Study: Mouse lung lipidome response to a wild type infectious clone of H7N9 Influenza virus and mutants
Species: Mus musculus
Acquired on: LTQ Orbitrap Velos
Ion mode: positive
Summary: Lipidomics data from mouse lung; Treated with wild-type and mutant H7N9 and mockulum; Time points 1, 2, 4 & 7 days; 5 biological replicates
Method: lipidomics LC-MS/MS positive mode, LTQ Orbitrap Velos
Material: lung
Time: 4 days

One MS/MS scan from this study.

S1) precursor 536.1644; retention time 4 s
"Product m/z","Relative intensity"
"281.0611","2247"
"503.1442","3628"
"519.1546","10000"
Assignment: Reads as siloxane background ion. A better scan would help confirm this. Confidence 0.93.
